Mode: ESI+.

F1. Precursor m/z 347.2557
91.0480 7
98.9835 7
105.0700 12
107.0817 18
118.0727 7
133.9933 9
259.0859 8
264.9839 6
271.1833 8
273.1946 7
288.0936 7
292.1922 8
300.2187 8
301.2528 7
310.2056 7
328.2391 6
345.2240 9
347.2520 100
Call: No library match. No formula scored well. RT = 1144 s

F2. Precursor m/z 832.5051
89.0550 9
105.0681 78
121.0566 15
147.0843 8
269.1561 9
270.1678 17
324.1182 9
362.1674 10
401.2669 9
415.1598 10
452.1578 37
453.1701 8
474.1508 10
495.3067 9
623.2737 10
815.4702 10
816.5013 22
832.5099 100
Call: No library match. No formula scored well. Neutral losses: NH3 to 815.4702. RT = 1155 s

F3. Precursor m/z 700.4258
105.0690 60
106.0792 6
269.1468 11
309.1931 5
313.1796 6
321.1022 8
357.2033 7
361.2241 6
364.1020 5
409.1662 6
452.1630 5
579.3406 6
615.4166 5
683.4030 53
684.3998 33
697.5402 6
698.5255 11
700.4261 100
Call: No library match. Ranked ion formulas (unconfirmed): C36H62NO12+ (77% of fragment height). RT = 1158 s

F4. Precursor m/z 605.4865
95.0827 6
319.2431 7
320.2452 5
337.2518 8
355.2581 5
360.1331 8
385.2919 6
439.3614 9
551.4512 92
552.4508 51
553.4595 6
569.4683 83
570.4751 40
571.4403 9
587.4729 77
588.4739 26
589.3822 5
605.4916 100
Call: C36H65N2O5+; most likely C36H64N2O5 as [M+H]+. No structure assigned. Class: Steroids and steroid derivatives. Confidence 0.83. RT = 1175 s.
Peak assignments: 355.2581 C19H35N2O4+; 385.2919 C22H41O5+; 551.4512 C36H59N2O2+; 553.4595 C32H61N2O5+; 569.4683 C36H61N2O3+; 571.4403 C35H59N2O4+; 587.4729 C36H63N2O4+; 605.4916 C36H65N2O5+ (precursor)

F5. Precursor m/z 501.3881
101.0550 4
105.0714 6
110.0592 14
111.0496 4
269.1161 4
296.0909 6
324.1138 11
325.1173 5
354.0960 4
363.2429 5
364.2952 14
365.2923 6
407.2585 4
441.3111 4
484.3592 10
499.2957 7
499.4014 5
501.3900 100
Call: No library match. No formula scored well. Neutral losses: NH3 to 484.3592. RT = 1201 s

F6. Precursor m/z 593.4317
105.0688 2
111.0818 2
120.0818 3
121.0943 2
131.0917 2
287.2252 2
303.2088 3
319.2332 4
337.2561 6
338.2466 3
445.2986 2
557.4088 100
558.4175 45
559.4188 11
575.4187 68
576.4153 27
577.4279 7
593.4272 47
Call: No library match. Ranked ion formulas (unconfirmed): C37H57N2O4+ (86% of fragment height). Under C37H57N2O4+: fragment formulas: 575.4187 C37H55N2O3+, 557.4088 C37H53N2O2+. Neutral losses: H2O to 575.4187, 2 H2O to 557.4088. RT = 1227 s

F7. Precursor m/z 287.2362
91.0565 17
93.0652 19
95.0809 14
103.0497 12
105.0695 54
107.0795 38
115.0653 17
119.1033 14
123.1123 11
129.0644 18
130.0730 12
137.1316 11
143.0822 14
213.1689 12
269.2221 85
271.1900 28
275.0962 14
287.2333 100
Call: Ion formula probably C20H31O+. RT = 1231 s

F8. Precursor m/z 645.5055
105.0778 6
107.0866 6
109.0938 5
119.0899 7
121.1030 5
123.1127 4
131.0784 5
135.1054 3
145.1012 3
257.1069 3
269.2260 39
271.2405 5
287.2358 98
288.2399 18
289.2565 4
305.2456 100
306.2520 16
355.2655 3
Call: Ion formula probably C40H69O6+. Confidence 0.66. RT = 1232 s.
Peak assignments: 107.0866 C8H11+; 269.2260 C20H29+; 271.2405 C20H31+; 287.2358 C20H31O+; 305.2456 C20H33O2+

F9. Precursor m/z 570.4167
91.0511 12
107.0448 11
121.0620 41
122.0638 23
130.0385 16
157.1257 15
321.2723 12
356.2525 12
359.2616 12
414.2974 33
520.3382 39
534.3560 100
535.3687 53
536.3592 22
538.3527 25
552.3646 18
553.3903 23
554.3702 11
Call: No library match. No formula scored well. Neutral losses: NH3 to 553.3903. RT = 1238 s

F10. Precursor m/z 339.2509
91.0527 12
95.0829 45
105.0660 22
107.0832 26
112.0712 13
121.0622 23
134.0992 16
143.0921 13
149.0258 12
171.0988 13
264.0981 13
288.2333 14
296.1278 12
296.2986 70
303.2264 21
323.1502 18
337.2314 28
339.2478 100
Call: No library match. No formula scored well. Neutral losses: 2 H2O to 303.2264. RT = 1242 s

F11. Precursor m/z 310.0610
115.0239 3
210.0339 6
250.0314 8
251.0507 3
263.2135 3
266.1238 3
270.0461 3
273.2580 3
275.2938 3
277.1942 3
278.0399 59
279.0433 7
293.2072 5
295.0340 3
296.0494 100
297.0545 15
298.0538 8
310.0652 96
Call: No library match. Ranked ion formulas (unconfirmed): C15H14ClFNO3+ (55% of fragment height). RT = 1252 s

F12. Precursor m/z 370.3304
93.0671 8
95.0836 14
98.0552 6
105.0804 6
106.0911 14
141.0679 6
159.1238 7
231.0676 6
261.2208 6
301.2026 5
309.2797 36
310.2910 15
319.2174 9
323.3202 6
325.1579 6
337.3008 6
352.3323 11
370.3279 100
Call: Ion formula probably C22H44NO3+. RT = 1255 s

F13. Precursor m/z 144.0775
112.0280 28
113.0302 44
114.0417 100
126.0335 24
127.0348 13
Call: Ion formula probably C5H10N3O2+. Confidence 0.62. RT = 1261 s

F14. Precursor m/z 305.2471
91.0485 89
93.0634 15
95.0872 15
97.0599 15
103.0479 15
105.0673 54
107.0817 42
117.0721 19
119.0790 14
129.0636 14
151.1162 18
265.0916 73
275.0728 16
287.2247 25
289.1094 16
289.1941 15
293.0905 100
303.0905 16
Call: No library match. No formula scored well. Fragments with one fitting formula: 103.0479 C3H7N2O2+. RT = 1270 s

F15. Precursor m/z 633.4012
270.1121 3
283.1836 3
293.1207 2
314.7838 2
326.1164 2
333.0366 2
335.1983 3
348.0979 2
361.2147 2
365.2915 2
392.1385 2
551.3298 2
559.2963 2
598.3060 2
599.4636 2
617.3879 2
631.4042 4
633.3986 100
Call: Ion formula probably C37H58KN2O4+. This ion alone may not settle the call. Confidence 0.75. RT = 1270 s.
Peak assignments: 283.1836 C18H28K+; 551.3298 C36H48KO2+; 633.3986 C37H58KN2O4+ (precursor)

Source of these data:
Sample origin: Bacillus subtilis
MS platform: micrOTOF-Q II
Insecticidal activity class: A
Material: bacterial culture extract
Extract: ethyl acetate
Method: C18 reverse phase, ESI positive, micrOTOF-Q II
Medium: A1 liquid medium
Data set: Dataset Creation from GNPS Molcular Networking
